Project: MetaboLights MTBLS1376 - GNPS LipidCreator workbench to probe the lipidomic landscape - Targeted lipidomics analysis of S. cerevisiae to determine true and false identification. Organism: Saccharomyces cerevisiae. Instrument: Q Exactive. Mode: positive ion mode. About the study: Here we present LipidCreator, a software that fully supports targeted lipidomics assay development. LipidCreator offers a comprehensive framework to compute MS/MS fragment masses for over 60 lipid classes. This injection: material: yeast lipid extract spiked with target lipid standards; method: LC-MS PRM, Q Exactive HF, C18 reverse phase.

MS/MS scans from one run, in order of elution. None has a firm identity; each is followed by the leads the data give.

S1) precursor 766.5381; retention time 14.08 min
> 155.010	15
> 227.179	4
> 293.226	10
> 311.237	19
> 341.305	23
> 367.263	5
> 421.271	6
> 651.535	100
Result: Tentative composition C43H77NO8P+.
Peaks:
651.535: C39H74NO4P+•
421.271: C21H42O6P+
367.263: C25H35O2+
341.305: C21H41O3+
311.237: C22H31O+
293.226: C22H29+
227.179: C17H23+
155.010: C3H8O5P+

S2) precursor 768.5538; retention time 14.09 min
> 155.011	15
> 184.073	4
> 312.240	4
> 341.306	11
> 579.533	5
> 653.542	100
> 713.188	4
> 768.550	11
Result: Tentative composition C43H79NO8P+. A better scan would help confirm this.

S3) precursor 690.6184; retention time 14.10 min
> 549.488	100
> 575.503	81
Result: Reads as inorganic or metal-containing ion. A better scan would help confirm this.

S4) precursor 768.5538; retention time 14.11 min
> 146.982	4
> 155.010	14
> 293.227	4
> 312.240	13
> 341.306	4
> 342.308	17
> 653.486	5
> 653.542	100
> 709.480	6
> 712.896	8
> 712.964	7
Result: Ion formula C43H79NO8P+; adduct and structure open. A better scan would help confirm this.

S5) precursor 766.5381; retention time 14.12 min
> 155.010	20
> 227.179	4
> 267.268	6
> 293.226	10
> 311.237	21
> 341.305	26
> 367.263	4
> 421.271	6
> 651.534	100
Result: Tentative composition C43H77NO8P+. Likely class: Glycerophospholipids.
Peaks:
651.534: C39H74NO4P+•
421.271: C21H42O6P+
367.263: C25H35O2+
341.305: C21H41O3+
311.237: C22H31O+
293.226: C22H29+
267.268: C18H35O+
227.179: C17H23+
155.010: C3H8O5P+

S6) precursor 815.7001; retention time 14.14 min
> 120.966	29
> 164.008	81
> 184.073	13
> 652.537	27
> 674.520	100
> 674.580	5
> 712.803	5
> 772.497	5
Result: Tentative composition C47H96N2O6P+. Some main peaks are unassigned, so the spectrum may be mixed.

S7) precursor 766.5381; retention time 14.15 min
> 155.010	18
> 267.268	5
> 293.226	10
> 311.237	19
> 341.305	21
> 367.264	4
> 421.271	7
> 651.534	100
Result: Tentative composition C43H77NO8P+.
Peaks:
651.534: C39H74NO4P+•
421.271: C21H42O6P+
367.264: C25H35O2+
341.305: C21H41O3+
311.237: C22H31O+
293.226: C22H29+
267.268: C18H35O+
155.010: C3H8O5P+

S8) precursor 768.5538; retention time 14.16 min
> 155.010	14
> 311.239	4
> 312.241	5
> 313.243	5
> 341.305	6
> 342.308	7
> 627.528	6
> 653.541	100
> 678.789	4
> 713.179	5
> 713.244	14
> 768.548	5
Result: Ion formula C43H79NO8P+; adduct and structure open. A better scan would help confirm this.

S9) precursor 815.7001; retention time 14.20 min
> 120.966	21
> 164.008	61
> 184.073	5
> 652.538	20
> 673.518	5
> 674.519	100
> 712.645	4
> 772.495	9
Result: Tentative composition C47H96N2O6P+. Some main peaks are unassigned, so the spectrum may be mixed.

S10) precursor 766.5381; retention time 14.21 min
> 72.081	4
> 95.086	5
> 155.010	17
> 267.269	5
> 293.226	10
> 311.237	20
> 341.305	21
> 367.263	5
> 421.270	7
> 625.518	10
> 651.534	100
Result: Tentative composition C43H77NO8P+.
Peaks:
651.534: C39H74NO4P+•
367.263: C25H35O2+
341.305: C21H41O3+
311.237: C22H31O+
293.226: C22H29+
267.269: C18H35O+
155.010: C3H8O5P+
95.086: C7H11+

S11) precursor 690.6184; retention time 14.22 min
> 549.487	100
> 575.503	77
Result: Reads as inorganic or metal-containing ion. A better scan would help confirm this.

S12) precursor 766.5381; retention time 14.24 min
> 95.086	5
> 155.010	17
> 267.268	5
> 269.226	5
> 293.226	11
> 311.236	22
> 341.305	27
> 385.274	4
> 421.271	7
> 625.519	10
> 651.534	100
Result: Tentative composition C43H77NO8P+.
Peaks:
651.534: C39H74NO4P+•
625.519: C41H69O4+
421.271: C21H42O6P+
385.274: C25H37O3+
341.305: C21H41O3+
311.236: C22H31O+
293.226: C22H29+
269.226: C20H29+
267.268: C18H35O+
155.010: C3H8O5P+
95.086: C7H11+

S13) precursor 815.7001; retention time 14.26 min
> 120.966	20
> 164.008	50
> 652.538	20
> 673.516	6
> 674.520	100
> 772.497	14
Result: Tentative composition C47H96N2O6P+. Some main peaks are unassigned, so the spectrum may be mixed.

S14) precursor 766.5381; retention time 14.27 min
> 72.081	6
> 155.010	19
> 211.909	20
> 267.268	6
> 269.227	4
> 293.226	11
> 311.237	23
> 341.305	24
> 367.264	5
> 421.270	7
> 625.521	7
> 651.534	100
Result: Tentative composition C43H77NO8P+.
Peaks:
651.534: C39H74NO4P+•
625.521: C41H69O4+
367.264: C25H35O2+
341.305: C21H41O3+
311.237: C22H31O+
293.226: C22H29+
269.227: C20H29+
267.268: C18H35O+
155.010: C3H8O5P+

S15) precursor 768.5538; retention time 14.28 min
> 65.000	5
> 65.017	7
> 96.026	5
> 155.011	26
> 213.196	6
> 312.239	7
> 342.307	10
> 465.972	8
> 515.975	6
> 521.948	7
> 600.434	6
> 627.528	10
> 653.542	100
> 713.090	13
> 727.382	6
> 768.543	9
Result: Ion formula C43H79NO8P+; adduct and structure open.

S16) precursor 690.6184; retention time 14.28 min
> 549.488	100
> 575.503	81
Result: Reads as inorganic or metal-containing ion. A better scan would help confirm this.
